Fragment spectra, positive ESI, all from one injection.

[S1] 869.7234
[151.1111,2%] C10H15O+
[219.1714,2%]
[277.2163,7%] C18H29O2+
[575.5059,10%] C37H67O4+
[577.5184,6%] C37H69O4+
[587.4718,4%] C37H63O5+
[589.4799,13%] C37H65O5+
[613.4818,30%] C39H65O5+
[615.4939,2%]
[782.5727,3%]
[869.7205,100%] C55H97O7+ precursor
Best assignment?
Ion formula probably C55H97O7+. It comes off at 9.2 min.

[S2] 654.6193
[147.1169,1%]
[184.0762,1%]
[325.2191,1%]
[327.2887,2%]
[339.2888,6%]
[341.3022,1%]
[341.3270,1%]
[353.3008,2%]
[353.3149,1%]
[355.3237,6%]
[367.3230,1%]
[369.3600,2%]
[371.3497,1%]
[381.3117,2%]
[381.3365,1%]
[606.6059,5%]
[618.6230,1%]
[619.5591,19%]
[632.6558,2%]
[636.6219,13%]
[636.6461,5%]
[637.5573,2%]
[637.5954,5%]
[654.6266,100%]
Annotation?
Mass differences fit NH3 to 637.5954. Low-mass fragments fit 147.1169 C11H15+. Formula: undetermined. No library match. It comes off at 8.6 min.

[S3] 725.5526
[88.1166,1%]
[335.1241,2%] C19H20NaO4+
[357.2054,13%]
[369.3534,1%] C27H45+
[370.3494,4%]
[413.2657,2%] C24H38NaO4+
[468.3489,1%]
[542.4911,2%]
[638.6463,2%]
[666.4524,1%]
[666.4957,5%] C44H67NaO3+•
[708.5017,1%]
[725.5497,100%] C47H74NaO4+ precursor
What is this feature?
Ion formula probably C47H74NaO4+. This ion alone may not settle the call. It comes off at 8.7 min.

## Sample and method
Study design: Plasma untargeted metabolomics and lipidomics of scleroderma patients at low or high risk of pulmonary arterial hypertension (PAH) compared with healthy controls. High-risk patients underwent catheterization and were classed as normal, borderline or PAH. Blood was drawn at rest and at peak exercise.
Run type: pooled QC
Method: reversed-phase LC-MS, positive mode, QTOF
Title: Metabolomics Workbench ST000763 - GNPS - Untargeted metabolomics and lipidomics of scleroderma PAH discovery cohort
